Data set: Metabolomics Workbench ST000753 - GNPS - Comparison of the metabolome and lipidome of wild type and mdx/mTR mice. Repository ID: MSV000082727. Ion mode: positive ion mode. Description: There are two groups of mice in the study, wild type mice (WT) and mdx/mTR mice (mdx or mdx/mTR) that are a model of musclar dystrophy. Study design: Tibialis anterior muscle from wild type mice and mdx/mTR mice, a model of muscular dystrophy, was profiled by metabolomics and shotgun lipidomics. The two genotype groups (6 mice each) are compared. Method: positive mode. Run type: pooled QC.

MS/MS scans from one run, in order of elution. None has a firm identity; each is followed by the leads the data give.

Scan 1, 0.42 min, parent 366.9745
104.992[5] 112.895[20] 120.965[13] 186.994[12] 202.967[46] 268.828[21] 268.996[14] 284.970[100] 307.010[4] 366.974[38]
Likely inorganic or metal-containing ion.

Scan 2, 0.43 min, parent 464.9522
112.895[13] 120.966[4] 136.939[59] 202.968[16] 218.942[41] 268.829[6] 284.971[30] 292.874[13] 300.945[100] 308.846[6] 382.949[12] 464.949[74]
Likely inorganic or metal-containing ion.

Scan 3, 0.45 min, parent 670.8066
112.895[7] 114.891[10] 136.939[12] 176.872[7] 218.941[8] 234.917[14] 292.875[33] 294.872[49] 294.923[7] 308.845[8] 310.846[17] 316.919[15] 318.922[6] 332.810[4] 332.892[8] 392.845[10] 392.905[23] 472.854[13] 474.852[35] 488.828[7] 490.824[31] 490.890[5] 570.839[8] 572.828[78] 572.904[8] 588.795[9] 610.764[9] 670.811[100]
Likely inorganic or metal-containing ion.

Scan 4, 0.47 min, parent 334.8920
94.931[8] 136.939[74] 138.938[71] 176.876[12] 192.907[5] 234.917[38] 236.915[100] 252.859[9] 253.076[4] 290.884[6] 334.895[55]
Likely inorganic or metal-containing ion.

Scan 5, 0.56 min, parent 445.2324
59.062[19] 105.034[4] [C7H5O+] 117.069[2] 134.093[2] 194.117[17] [C11H16NO2+] 224.106[8] [C15H14NO+] 252.099[3] [C13H16O5+•] 253.191[1] [C14H25N2O2+ (C10H8O4 lost)] 271.205[2] [C19H27O+ (C5H6N2O5 lost)] 445.231[100] [C24H33N2O6+ (precursor)]
Ion formula C24H33N2O6+; adduct and structure open. This ion alone may not settle the call.

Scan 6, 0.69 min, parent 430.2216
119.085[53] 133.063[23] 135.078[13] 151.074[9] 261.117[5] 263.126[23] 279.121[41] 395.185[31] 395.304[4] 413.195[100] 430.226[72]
Precursor loses NH3 to 413.195, H2O + NH3 to 395.185. Small ions: 119.085 C9H11+.

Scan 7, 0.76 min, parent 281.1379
57.035[4] 69.035[15] 83.049[5] [C5H7O+ (C10H14O4 lost)] 85.029[5] [C4H5O2+ (C11H16O3 lost)] 91.040[3] 91.055[7] 105.070[11] [C8H9+ (C7H12O5 lost)] 107.085[29] [C8H11+ (C7H10O5 lost)] 111.045[4] [C6H7O2+ (C9H14O3 lost)] 119.086[4] [C9H11+ (C6H10O5 lost)] 129.057[7] 133.064[65] [C9H9O+ (C6H12O4 lost)] 135.081[83] [C9H11O+ (C6H10O4 lost)] 147.063[11] 149.023[20] [C8H5O3+ (C7H16O2 lost)] 150.027[35] 151.028[38] 207.094[10] 263.132[11] 281.140[100] [C15H21O5+ (precursor)]
Likely formula C15H20O5 ([M+H]+, ion C15H21O5+).

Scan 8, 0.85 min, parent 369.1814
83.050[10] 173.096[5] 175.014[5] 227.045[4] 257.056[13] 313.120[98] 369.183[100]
Precursor loses C4H8 to 313.120. Small ions: 83.050 C5H7O+.

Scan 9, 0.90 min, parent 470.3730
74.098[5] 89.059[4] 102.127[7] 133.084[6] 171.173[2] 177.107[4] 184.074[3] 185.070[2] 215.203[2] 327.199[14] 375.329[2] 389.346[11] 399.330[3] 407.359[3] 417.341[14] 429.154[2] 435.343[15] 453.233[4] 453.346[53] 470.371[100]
Precursor loses NH3 to 453.346. Small ions: 102.127 C6H16N+, 89.059 C4H9O2+.

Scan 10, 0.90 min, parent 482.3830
279.232[4] [C18H31O2+] 315.229[7] 331.268[6] 345.270[4] 383.332[8] [C27H43O+ (CH9NO4 lost)] 387.328[14] 393.312[6] 401.340[25] [C27H45O2+ (CH7NO3 lost)] 405.338[6] [C26H45O3+ (C2H7NO2 lost)] 411.323[39] 419.345[10] 422.228[5] 429.336[75] [C28H45O3+ (2 H2O + NH3 lost)] 447.349[100] [C28H47O4+ (H2O + NH3 lost)] 465.358[89] [C28H49O5+ (NH3 lost)] 482.381[42] [C28H52NO5+ (precursor)]
Likely formula C28H48O5 ([M+NH4]+, ion C28H52NO5+).

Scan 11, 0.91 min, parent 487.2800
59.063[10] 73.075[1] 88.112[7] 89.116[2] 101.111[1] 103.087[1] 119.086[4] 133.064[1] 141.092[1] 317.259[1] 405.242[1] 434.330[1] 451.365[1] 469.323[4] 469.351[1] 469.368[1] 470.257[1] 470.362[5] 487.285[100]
Small ions: 119.086 C9H11+, 103.087 C4H11N2O+, 88.112 C5H14N+.

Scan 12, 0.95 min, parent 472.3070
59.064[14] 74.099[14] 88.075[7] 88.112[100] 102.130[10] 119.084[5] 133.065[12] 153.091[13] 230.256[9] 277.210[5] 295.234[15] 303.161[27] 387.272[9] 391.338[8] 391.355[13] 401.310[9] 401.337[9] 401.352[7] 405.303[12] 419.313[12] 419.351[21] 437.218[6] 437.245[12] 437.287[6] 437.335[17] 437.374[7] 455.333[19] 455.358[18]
Small ions: 88.112 C5H14N+, 88.075 C4H10NO+.

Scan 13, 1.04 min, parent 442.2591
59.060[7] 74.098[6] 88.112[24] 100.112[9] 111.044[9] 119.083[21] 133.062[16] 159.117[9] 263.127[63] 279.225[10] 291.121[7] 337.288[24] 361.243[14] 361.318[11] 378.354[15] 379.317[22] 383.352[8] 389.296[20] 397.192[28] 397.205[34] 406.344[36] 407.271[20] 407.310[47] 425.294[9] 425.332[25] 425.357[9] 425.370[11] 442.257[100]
Small ions: 159.117 C12H15+, 100.112 C6H14N+, 88.112 C5H14N+, 59.060 C2H7N2+.

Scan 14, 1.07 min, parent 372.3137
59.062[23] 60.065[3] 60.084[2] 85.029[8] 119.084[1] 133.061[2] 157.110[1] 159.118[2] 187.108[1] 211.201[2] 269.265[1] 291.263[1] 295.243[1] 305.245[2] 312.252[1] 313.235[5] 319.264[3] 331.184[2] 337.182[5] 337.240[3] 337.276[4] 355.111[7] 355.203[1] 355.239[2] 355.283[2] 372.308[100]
Precursor loses H2O + NH3 to 337.276. Small ions: 85.029 C4H5O2+.

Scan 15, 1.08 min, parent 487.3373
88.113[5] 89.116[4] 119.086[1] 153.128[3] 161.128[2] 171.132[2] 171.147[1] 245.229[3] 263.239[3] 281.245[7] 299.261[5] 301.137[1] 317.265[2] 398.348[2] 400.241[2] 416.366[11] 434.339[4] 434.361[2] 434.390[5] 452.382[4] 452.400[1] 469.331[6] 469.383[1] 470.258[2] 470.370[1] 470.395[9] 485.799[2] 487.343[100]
Small ions: 153.128 C10H17O+, 119.086 C9H11+.

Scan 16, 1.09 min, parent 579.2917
301.140[100] [C16H22NaO4+] 519.146[12] 519.227[5] 579.294[45] [C32H44NaO8+ (precursor)]
Ion formula probably C32H44NaO8+. This ion alone may not settle the call.

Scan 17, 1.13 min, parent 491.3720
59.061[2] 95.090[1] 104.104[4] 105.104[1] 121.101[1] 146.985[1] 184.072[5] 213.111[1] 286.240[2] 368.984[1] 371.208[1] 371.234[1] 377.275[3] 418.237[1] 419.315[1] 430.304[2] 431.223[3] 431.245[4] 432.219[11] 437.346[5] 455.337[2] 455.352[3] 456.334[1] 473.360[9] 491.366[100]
Precursor loses H2O to 473.360, 2 H2O to 455.352. Small ions: 121.101 C9H13+, 59.061 C2H7N2+.

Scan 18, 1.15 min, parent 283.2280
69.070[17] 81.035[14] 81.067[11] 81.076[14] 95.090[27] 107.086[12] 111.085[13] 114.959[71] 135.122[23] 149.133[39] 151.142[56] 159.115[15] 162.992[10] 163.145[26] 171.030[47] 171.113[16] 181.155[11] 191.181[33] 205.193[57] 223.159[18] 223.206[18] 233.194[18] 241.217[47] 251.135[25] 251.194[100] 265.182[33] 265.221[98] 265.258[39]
Precursor loses C2H2O to 241.217. Small ions: 149.133 C11H17+, 107.086 C8H11+, 69.070 C5H9+.

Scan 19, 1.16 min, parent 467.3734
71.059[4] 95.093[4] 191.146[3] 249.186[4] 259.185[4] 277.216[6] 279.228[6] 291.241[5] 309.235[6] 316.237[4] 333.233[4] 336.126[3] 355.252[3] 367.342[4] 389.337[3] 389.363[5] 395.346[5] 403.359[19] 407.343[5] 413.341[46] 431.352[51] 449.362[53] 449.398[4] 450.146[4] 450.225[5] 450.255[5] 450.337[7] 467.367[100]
Tentative formulas, best first: C28H51O5+ 0.82. If right, neutral C28H50O5, [M+H]+. If C28H51O5+: main product ions: 449.362 C28H49O4+, 431.352 C28H47O3+, 413.341 C28H45O2+, 403.359 C27H47O2+, 277.216 C18H29O2+, 249.186 C16H25O2+. Precursor loses H2O to 449.362, 2 H2O to 431.352, 3 H2O to 413.341, CH2O2 + H2O to 403.359.
